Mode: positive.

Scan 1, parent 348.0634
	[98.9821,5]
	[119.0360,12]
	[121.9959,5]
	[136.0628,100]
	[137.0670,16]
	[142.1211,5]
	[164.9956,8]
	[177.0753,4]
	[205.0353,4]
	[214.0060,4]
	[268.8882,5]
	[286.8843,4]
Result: Formula: undetermined. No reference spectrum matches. tR 449 s.

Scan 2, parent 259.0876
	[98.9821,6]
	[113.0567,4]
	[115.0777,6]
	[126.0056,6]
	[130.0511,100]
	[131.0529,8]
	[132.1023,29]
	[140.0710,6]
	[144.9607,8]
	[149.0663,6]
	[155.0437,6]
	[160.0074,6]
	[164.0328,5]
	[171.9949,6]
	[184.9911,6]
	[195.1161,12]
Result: Formula candidates: C9H15N4O3S+, score 0.17. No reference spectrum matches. tR 358 s.

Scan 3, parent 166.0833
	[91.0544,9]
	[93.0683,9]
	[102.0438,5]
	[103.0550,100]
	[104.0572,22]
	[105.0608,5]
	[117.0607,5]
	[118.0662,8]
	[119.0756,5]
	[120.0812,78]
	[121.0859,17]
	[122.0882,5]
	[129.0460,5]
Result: Formula: undetermined. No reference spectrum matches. tR 360 s.

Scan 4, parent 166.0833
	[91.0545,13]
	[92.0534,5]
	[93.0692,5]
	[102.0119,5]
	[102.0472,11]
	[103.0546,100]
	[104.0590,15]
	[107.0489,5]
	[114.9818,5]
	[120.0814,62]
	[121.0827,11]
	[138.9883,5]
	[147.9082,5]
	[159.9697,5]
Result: By mass alone: 91.0545 C7H7+. Formula: undetermined. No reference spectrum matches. tR 361 s.

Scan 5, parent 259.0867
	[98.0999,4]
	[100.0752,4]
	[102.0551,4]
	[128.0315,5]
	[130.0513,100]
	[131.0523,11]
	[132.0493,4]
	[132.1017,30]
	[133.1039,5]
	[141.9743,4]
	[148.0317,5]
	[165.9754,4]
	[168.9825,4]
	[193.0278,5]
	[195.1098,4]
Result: Formula candidates: C9H15N4O3S+, score 0.13. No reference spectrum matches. tR 360 s.

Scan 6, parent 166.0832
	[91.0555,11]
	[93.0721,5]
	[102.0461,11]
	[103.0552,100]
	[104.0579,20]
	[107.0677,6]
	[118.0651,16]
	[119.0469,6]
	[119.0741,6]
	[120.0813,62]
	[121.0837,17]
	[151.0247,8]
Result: Formula: undetermined. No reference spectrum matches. tR 364 s.

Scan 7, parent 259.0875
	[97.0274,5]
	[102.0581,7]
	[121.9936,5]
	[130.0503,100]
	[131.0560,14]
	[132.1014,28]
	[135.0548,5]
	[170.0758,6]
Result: The ion at 130.0503 would be the monomer if this is a proton-bound dimer. Formula candidates: C9H15N4O3S+, score 0.55. Top candidate: [M+H]+ of C9H14N4O3S. Under C9H15N4O3S+: peaks explained: 170.0758 C7H12N3S+, 135.0548 C7H7N2O+, 132.1014 C6H14NO2+, 130.0503 C5H8NO3+, 97.0274 C5H5O2+. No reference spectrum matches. tR 359 s.

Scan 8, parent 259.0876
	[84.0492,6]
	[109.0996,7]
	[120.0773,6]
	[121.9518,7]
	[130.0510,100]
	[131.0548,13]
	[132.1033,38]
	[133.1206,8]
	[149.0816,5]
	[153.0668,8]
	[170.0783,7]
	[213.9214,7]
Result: By mass alone: 132.1033 C6H14NO2+. Formula candidates: C9H15N4O3S+, score 0.16. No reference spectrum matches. tR 371 s.

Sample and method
Species: Pseudomonas aeruginosa
Instrument: maXis
Preparation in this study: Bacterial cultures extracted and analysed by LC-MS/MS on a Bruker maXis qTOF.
Strain: PAO1
Genotype: wild type
Treatment: phenazine-1-carboxamide
Data set: Paeruginosa PAO1 - PhzF2 metabolomics
MassIVE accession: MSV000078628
